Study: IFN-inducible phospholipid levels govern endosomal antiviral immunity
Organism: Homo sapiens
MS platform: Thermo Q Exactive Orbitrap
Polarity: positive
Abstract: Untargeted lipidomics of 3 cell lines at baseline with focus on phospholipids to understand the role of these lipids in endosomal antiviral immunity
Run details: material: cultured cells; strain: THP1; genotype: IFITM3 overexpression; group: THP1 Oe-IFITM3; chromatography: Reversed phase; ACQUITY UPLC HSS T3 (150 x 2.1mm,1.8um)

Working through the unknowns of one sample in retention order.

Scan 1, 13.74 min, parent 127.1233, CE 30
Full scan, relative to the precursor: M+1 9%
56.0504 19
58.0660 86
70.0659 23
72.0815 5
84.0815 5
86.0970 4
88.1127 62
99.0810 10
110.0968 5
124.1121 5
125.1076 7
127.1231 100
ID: Ion C7H15N2+, likely [M+H]+ of C7H14N2; structure open.
Peak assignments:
127.1231 C7H15N2+ (precursor)
110.0968 C7H12N+ (NH3 lost)
88.1127 C5H14N+ (C2HN lost)
86.0970 C5H12N+ (C2H3N lost)
84.0815 C5H10N+ (C2H5N lost)
72.0815 C4H10N+ (C3H5N lost)
70.0659 C4H8N+ (C3H7N lost)
58.0660 C3H8N+ (C4H7N lost)
56.0504 C3H6N+ (C4H9N lost)

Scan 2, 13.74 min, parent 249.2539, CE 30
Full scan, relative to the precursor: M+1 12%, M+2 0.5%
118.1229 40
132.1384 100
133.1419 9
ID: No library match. No formula scored well. Low-mass fragments fit 132.1384 C7H18NO+, 118.1229 C6H16NO+.

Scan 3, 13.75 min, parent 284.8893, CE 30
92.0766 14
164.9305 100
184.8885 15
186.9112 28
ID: Reads as inorganic or metal-containing ion. The spectrum may be mixed.

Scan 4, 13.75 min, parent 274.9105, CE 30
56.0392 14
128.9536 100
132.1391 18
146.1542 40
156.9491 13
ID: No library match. No formula scored well.

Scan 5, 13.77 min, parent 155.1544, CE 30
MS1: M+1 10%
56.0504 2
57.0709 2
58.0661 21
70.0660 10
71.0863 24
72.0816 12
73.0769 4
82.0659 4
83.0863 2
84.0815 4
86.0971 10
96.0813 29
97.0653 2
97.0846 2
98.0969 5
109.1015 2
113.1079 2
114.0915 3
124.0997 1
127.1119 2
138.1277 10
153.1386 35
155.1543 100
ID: Composition C9H19N2+; not identified further.
Peak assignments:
155.1543 C9H19N2+ (precursor)
138.1277 C9H16N+ (NH3 lost)
113.1079 C6H13N2+ (C3H6 lost)
109.1015 C8H13+ (CH6N2 lost)
98.0969 C6H12N+ (C3H7N lost)
96.0813 C6H10N+ (C3H9N lost)
86.0971 C5H12N+ (C4H7N lost)
84.0815 C5H10N+ (C4H9N lost)
83.0863 C6H11+ (C3H8N2 lost)
82.0659 C5H8N+ (C4H11N lost)
73.0769 C3H9N2+ (C6H10 lost)
72.0816 C4H10N+ (C5H9N lost)
71.0863 C5H11+ (C4H8N2 lost)
70.0660 C4H8N+ (C5H11N lost)
58.0661 C3H8N+ (C6H11N lost)
57.0709 C4H9+ (C5H10N2 lost)
56.0504 C3H6N+ (C6H13N lost)

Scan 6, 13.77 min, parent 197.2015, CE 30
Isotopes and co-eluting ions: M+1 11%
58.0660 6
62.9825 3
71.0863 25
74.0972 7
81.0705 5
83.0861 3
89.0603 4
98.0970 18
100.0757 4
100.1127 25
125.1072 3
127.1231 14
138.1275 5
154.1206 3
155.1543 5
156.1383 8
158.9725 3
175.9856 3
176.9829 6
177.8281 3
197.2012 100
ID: Ion C12H25N2+, likely [M+H]+ of C12H24N2; structure open.
Peak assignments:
197.2012 C12H25N2+ (precursor)
155.1543 C9H19N2+ (C3H6 lost)
138.1275 C9H16N+ (C3H9N lost)
127.1231 C7H15N2+ (C5H10 lost)
125.1072 C7H13N2+ (C5H12 lost)
100.1127 C6H14N+ (C6H11N lost)
98.0970 C6H12N+ (C6H13N lost)
83.0861 C6H11+
81.0705 C6H9+
74.0972 C4H12N+
71.0863 C5H11+
58.0660 C3H8N+

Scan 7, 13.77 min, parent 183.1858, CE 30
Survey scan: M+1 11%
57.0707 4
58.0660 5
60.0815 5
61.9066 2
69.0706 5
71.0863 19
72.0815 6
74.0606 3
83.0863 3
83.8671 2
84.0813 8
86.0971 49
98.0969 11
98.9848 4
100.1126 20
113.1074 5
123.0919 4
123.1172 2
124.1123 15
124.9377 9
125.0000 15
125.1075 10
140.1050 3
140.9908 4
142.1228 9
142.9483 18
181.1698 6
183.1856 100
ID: Best ion formula, uncertain: C11H23N2+.
Peak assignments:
183.1856 C11H23N2+ (precursor)
125.1075 C7H13N2+ (C4H10 lost)
124.1123 C8H14N+ (C3H9N lost)
123.1172 C9H15+ (C2H8N2 lost)
113.1074 C6H13N2+ (C5H10 lost)
100.1126 C6H14N+ (C5H9N lost)
98.0969 C6H12N+ (C5H11N lost)
86.0971 C5H12N+ (C6H11N lost)
84.0813 C5H10N+ (C6H13N lost)
83.0863 C6H11+
72.0815 C4H10N+
71.0863 C5H11+
69.0706 C5H9+
60.0815 C3H10N+
58.0660 C3H8N+
57.0707 C4H9+

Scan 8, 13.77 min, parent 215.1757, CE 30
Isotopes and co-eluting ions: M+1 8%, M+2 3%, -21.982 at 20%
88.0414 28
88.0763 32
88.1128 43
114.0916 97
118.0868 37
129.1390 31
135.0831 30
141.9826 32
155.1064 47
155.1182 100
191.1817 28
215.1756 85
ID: Ion C11H23N2O2+, likely [M+H]+ of C11H22N2O2; structure open. A better scan would help confirm this.
Peak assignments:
215.1756 C11H23N2O2+ (precursor)
155.1182 C8H15N2O+ (C3H8O lost)
155.1064 C9H15O2+ (C2H8N2 lost)
129.1390 C7H17N2+ (C4H6O2 lost)
118.0868 C5H12NO2+ (C6H11N lost)
114.0916 C6H12NO+
88.1128 C5H14N+
88.0763 C4H10NO+

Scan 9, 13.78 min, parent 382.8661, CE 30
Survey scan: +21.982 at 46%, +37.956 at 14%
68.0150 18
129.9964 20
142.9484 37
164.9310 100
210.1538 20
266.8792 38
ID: Reads as inorganic or metal-containing ion.

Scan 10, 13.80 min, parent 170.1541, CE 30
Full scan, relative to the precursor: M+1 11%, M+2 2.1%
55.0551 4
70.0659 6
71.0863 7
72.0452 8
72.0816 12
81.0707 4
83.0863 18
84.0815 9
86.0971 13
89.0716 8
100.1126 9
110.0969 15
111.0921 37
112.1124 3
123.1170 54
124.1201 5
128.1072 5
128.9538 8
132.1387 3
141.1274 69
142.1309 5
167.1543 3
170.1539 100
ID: Ion C10H20NO+, likely [M+H]+ of C10H19NO; structure open.
Peak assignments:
170.1539 C10H20NO+ (precursor)
141.1274 C9H17O+ (CH3N lost)
132.1387 C7H18NO+ (C3H2 lost)
128.1072 C7H14NO+ (C3H6 lost)
123.1170 C9H15+ (CH5NO lost)
112.1124 C7H14N+ (C3H6O lost)
110.0969 C7H12N+ (C3H8O lost)
100.1126 C6H14N+ (C4H6O lost)
86.0971 C5H12N+ (C5H8O lost)
84.0815 C5H10N+ (C5H10O lost)
83.0863 C6H11+ (C4H9NO lost)
81.0707 C6H9+ (C4H11NO lost)
72.0816 C4H10N+ (C6H10O lost)
72.0452 C3H6NO+ (C7H14 lost)
71.0863 C5H11+ (C5H9NO lost)
70.0659 C4H8N+
55.0551 C4H7+

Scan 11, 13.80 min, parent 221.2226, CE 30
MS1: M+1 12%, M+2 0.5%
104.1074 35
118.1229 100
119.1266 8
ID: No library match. No formula scored well. Low-mass fragments fit 118.1229 C6H16NO+, 104.1074 C5H14NO+. Often a marker: 104.1074 (choline); isomers are possible.

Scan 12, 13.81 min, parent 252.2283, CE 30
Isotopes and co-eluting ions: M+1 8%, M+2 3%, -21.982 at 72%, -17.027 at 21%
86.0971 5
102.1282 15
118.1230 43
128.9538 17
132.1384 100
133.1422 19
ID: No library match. No formula scored well. Low-mass fragments fit 132.1384 C7H18NO+, 118.1230 C6H16NO+, 102.1282 C6H16N+.

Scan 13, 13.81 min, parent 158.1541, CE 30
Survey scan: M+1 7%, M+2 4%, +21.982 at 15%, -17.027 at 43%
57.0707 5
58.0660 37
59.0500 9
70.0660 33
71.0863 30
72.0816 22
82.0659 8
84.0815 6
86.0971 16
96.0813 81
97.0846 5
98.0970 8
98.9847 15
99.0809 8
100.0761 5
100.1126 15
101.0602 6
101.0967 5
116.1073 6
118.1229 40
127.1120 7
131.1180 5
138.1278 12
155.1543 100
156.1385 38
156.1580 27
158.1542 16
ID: Ion C9H20NO+, likely [M+H]+ of C9H19NO; structure open.
Peak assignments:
158.1542 C9H20NO+ (precursor)
127.1120 C8H15O+ (CH5N lost)
118.1229 C6H16NO+ (C3H4 lost)
116.1073 C6H14NO+ (C3H6 lost)
101.0967 C6H13O+ (C3H7N lost)
100.1126 C6H14N+ (C3H6O lost)
100.0761 C5H10NO+ (C4H10 lost)
99.0809 C6H11O+ (C3H9N lost)
98.0970 C6H12N+ (C3H8O lost)
96.0813 C6H10N+ (C3H10O lost)
86.0971 C5H12N+ (C4H8O lost)
84.0815 C5H10N+ (C4H10O lost)
82.0659 C5H8N+ (C4H12O lost)
72.0816 C4H10N+ (C5H10O lost)
71.0863 C5H11+ (C4H9NO lost)
70.0660 C4H8N+ (C5H12O lost)
59.0500 C3H7O+ (C6H13N lost)
58.0660 C3H8N+
57.0707 C4H9+

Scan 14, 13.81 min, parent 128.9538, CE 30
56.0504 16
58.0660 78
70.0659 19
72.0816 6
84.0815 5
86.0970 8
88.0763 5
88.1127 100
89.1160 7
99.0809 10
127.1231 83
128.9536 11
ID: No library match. No formula scored well.

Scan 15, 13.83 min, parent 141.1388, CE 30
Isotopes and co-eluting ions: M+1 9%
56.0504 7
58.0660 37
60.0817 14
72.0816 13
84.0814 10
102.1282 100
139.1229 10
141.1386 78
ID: Ion C8H17N2+, likely [M+H]+ of C8H16N2; structure open.
Peak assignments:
141.1386 C8H17N2+ (precursor)
102.1282 C6H16N+ (C2HN lost)
84.0814 C5H10N+ (C3H7N lost)
72.0816 C4H10N+ (C4H7N lost)
60.0817 C3H10N+ (C5H7N lost)
58.0660 C3H8N+ (C5H9N lost)
56.0504 C3H6N+ (C5H11N lost)

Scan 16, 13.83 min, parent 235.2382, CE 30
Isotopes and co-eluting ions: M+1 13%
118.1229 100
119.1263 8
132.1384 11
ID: Best ion formula, uncertain: C12H31N2O2+. This spectrum alone may not be enough to confirm it.
Peak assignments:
132.1384 C7H18NO+
118.1229 C6H16NO+

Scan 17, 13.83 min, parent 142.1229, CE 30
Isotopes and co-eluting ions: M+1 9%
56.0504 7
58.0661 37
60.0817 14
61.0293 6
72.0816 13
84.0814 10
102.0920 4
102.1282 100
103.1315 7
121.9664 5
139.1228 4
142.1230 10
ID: Ion C8H16NO+, likely [M+H]+ of C8H15NO; structure open.
Peak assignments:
142.1230 C8H16NO+ (precursor)
102.0920 C5H12NO+ (C3H4 lost)
84.0814 C5H10N+ (C3H6O lost)
72.0816 C4H10N+ (C4H6O lost)
60.0817 C3H10N+ (C5H6O lost)
58.0661 C3H8N+ (C5H8O lost)
56.0504 C3H6N+ (C5H10O lost)

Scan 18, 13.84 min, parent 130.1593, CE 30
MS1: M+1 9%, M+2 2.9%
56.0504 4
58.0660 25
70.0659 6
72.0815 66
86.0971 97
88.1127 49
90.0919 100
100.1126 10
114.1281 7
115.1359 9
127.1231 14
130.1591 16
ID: Composition C8H20N+; not identified further. Class: Organonitrogen compounds.
Peak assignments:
130.1591 C8H20N+ (precursor)
114.1281 C7H16N+ (CH4 lost)
100.1126 C6H14N+ (C2H6 lost)
88.1127 C5H14N+ (C3H6 lost)
86.0971 C5H12N+ (C3H8 lost)
72.0815 C4H10N+ (C4H10 lost)
58.0660 C3H8N+ (C5H12 lost)
Structure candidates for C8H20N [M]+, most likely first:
0.06 diethyl-methyl-propylazanium, CCC[N+](C)(CC)CC
0.04 Tetraethylammonium, CC[N+](CC)(CC)CC
0.90 other

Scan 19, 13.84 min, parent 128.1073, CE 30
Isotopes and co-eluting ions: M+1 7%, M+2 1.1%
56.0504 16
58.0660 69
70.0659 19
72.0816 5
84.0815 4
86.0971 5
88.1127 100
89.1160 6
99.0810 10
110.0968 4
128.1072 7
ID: Ion C7H14NO+, likely [M+H]+ of C7H13NO; structure open.
Peak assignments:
128.1072 C7H14NO+ (precursor)
110.0968 C7H12N+ (H2O lost)
99.0810 C6H11O+ (CH3N lost)
86.0971 C5H12N+ (C2H2O lost)
84.0815 C5H10N+ (C2H4O lost)
72.0816 C4H10N+ (C3H4O lost)
70.0659 C4H8N+ (C3H6O lost)
58.0660 C3H8N+ (C4H6O lost)
56.0504 C3H6N+ (C4H8O lost)
